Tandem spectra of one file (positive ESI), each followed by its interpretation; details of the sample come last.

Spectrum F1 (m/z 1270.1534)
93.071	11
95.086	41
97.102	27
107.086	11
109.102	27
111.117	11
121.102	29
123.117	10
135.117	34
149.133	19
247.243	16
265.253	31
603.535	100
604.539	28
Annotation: By mass alone: 123.117 C9H15+, 121.102 C9H13+, 111.117 C8H15+, 109.102 C8H13+, 107.086 C8H11+, 97.102 C7H13+, 95.086 C7H11+, 93.071 C7H9+. No confident formula. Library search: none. It comes off at 56.2 min.

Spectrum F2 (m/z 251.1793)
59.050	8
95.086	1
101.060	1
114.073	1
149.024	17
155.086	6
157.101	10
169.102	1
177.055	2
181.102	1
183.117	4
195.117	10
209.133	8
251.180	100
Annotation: By mass alone: 169.102 C13H13+, 157.101 C12H13+, 155.086 C12H11+, 95.086 C7H11+, 59.050 C3H7O+. No confident formula. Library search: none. It comes off at 55.7 min.

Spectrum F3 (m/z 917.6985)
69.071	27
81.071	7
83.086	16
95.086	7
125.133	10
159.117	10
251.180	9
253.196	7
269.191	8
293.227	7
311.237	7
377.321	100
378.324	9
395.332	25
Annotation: By mass alone: 159.117 C12H15+, 125.133 C9H17+, 95.086 C7H11+, 83.086 C6H11+, 81.071 C6H9+, 69.071 C5H9+. No confident formula. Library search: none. It comes off at 55.8 min.

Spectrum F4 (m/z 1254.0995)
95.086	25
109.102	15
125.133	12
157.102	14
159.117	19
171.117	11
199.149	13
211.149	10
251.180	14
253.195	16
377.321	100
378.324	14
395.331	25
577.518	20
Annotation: By mass alone: 171.117 C13H15+, 159.117 C12H15+, 157.102 C12H13+, 125.133 C9H17+, 109.102 C8H13+, 95.086 C7H11+. No confident formula. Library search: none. It comes off at 55.6 min.

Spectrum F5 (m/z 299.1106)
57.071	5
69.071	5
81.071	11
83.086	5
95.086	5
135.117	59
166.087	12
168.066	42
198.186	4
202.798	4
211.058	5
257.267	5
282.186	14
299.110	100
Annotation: By mass alone: 95.086 C7H11+, 83.086 C6H11+, 81.071 C6H9+, 69.071 C5H9+, 57.071 C4H9+. No confident formula. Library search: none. It comes off at 56.2 min.

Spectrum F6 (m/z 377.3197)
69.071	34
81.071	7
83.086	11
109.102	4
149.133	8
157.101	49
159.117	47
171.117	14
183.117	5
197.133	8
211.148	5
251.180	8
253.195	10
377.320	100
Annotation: By mass alone: 171.117 C13H15+, 159.117 C12H15+, 157.101 C12H13+, 109.102 C8H13+, 83.086 C6H11+, 81.071 C6H9+, 69.071 C5H9+. No confident formula. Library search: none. It comes off at 55.7 min.

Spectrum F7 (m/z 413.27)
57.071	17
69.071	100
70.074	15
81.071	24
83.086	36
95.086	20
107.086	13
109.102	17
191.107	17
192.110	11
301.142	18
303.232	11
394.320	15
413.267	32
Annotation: By mass alone: 109.102 C8H13+, 107.086 C8H11+, 95.086 C7H11+, 83.086 C6H11+, 81.071 C6H9+, 69.071 C5H9+, 57.071 C4H9+. No confident formula. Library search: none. It comes off at 56.2 min.

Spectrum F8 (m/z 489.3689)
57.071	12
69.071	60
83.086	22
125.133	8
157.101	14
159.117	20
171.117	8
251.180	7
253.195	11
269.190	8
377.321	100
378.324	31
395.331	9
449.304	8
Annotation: By mass alone: 171.117 C13H15+, 159.117 C12H15+, 157.101 C12H13+, 125.133 C9H17+, 83.086 C6H11+, 69.071 C5H9+, 57.071 C4H9+. No confident formula. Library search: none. It comes off at 55.8 min.

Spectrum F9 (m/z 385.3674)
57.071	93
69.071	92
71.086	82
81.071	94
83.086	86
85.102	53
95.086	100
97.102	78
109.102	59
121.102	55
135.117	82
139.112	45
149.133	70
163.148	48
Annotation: By mass alone: 163.148 C12H19+, 121.102 C9H13+, 109.102 C8H13+, 97.102 C7H13+, 95.086 C7H11+, 85.102 C6H13+, 83.086 C6H11+, 81.071 C6H9+, 71.086 C5H11+, 69.071 C5H9+, 57.071 C4H9+. No confident formula. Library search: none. It comes off at 56.2 min.

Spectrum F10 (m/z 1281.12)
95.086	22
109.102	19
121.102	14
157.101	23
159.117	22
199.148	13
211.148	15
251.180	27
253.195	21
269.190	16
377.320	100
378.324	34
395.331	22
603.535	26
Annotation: By mass alone: 159.117 C12H15+, 157.101 C12H13+, 121.102 C9H13+, 109.102 C8H13+, 95.086 C7H11+. No confident formula. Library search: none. It comes off at 56.0 min.

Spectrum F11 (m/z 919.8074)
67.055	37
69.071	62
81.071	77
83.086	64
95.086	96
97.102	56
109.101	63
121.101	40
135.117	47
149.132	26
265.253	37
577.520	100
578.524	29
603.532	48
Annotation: By mass alone: 121.101 C9H13+, 109.101 C8H13+, 97.102 C7H13+, 95.086 C7H11+, 83.086 C6H11+, 81.071 C6H9+, 69.071 C5H9+, 67.055 C5H7+. No confident formula. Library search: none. It comes off at 56.2 min.

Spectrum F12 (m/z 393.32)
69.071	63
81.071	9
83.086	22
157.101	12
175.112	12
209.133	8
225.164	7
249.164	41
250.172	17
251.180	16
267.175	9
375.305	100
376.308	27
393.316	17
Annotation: By mass alone: 157.101 C12H13+, 83.086 C6H11+, 81.071 C6H9+, 69.071 C5H9+. No confident formula. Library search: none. It comes off at 55.7 min.

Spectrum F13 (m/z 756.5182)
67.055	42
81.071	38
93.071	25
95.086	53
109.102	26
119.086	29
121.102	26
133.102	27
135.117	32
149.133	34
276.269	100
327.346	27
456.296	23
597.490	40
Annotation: By mass alone: 133.102 C10H13+, 121.102 C9H13+, 119.086 C9H11+, 109.102 C8H13+, 95.086 C7H11+, 93.071 C7H9+, 81.071 C6H9+, 67.055 C5H7+. No confident formula. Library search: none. It comes off at 55.7 min.

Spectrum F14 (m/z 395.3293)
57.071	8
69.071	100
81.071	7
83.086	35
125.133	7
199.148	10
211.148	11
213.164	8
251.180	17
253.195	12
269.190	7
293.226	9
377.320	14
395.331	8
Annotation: By mass alone: 125.133 C9H17+, 83.086 C6H11+, 81.071 C6H9+, 69.071 C5H9+, 57.071 C4H9+. No confident formula. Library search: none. It comes off at 55.7 min.

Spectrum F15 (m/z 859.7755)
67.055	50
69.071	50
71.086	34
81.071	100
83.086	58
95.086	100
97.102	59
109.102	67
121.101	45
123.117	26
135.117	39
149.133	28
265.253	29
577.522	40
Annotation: By mass alone: 123.117 C9H15+, 121.101 C9H13+, 109.102 C8H13+, 97.102 C7H13+, 95.086 C7H11+, 83.086 C6H11+, 81.071 C6H9+, 71.086 C5H11+, 69.071 C5H9+, 67.055 C5H7+. No confident formula. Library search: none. It comes off at 55.8 min.

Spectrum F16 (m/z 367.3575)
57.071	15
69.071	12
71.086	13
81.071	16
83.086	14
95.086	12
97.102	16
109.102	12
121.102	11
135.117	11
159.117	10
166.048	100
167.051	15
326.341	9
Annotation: By mass alone: 159.117 C12H15+, 121.102 C9H13+, 109.102 C8H13+, 97.102 C7H13+, 95.086 C7H11+, 83.086 C6H11+, 81.071 C6H9+, 71.086 C5H11+, 69.071 C5H9+, 57.071 C4H9+. No confident formula. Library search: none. It comes off at 56.1 min.

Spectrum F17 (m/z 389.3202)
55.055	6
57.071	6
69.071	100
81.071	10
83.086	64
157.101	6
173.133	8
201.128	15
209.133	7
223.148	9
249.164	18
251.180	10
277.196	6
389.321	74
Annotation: By mass alone: 173.133 C13H17+, 157.101 C12H13+, 83.086 C6H11+, 81.071 C6H9+, 69.071 C5H9+, 57.071 C4H9+, 55.055 C4H7+. No confident formula. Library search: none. It comes off at 55.7 min.

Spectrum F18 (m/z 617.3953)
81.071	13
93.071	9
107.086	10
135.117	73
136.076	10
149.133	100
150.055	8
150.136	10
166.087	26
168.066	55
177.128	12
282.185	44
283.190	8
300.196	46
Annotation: By mass alone: 107.086 C8H11+, 93.071 C7H9+, 81.071 C6H9+. No confident formula. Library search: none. It comes off at 55.7 min.

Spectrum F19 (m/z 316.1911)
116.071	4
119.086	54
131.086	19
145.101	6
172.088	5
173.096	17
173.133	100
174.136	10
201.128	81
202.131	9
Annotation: By mass alone: 173.133 C13H17+, 145.101 C11H13+, 131.086 C10H11+, 119.086 C9H11+. No confident formula. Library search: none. It comes off at 56.2 min.

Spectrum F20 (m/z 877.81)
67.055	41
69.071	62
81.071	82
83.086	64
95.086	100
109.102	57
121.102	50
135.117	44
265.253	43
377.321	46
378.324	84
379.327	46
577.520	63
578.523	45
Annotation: The ion is C55H106NO6+. Class: Glycerolipids. The selected precursor is its M+1 isotope peak. Confidence 0.98. It comes off at 55.8 min.

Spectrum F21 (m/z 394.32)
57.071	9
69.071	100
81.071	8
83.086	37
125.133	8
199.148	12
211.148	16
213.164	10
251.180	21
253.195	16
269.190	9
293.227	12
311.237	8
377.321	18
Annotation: By mass alone: 125.133 C9H17+, 83.086 C6H11+, 81.071 C6H9+, 69.071 C5H9+, 57.071 C4H9+. No confident formula. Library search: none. It comes off at 55.7 min.

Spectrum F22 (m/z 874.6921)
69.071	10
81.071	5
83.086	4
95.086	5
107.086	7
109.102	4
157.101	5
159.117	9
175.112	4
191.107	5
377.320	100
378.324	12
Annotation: By mass alone: 159.117 C12H15+, 157.101 C12H13+, 107.086 C8H11+, 95.086 C7H11+, 69.071 C5H9+. No confident formula. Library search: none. It comes off at 55.9 min.

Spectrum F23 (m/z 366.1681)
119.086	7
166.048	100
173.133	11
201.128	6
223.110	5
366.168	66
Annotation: By mass alone: 173.133 C13H17+, 119.086 C9H11+. No confident formula. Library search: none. It comes off at 55.9 min.

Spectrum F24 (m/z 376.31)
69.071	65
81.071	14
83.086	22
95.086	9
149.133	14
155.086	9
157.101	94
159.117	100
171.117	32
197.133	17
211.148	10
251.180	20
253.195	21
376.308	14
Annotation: By mass alone: 171.117 C13H15+, 159.117 C12H15+, 157.101 C12H13+, 155.086 C12H11+, 95.086 C7H11+, 83.086 C6H11+, 81.071 C6H9+, 69.071 C5H9+. No confident formula. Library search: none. It comes off at 55.7 min.

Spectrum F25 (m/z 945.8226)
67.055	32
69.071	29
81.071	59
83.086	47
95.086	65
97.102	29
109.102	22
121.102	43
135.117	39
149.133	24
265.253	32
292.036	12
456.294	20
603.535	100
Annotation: By mass alone: 121.102 C9H13+, 109.102 C8H13+, 97.102 C7H13+, 95.086 C7H11+, 83.086 C6H11+, 81.071 C6H9+, 69.071 C5H9+, 67.055 C5H7+. No confident formula. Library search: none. It comes off at 56.0 min.

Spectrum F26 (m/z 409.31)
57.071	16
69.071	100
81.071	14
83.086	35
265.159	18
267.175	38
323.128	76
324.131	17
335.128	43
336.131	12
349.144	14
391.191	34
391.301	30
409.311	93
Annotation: By mass alone: 83.086 C6H11+, 81.071 C6H9+, 69.071 C5H9+, 57.071 C4H9+. No confident formula. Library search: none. It comes off at 56.0 min.

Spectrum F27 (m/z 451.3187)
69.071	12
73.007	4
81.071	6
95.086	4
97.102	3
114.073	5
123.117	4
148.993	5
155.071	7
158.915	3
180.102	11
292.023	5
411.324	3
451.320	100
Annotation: By mass alone: 123.117 C9H15+, 97.102 C7H13+, 95.086 C7H11+, 81.071 C6H9+, 69.071 C5H9+. No confident formula. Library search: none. It comes off at 56.1 min.

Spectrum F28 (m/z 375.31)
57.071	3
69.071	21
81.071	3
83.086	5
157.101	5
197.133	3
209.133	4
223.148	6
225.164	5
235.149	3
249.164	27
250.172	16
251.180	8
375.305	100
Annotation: By mass alone: 157.101 C12H13+, 83.086 C6H11+, 81.071 C6H9+, 69.071 C5H9+, 57.071 C4H9+. No confident formula. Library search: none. It comes off at 55.7 min.

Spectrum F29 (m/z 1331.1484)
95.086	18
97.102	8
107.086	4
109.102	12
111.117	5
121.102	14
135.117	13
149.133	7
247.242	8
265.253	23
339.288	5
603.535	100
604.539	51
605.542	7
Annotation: By mass alone: 121.102 C9H13+, 109.102 C8H13+, 97.102 C7H13+, 95.086 C7H11+. No confident formula. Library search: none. It comes off at 56.0 min.

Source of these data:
Species: Aspergillus aculeatus
Acquired on: Q Exactive
Study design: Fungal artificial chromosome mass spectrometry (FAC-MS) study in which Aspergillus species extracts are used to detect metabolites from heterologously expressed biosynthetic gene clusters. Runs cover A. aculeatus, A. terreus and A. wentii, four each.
Title: FAC-MS A terreus
Tags: FAC-MS
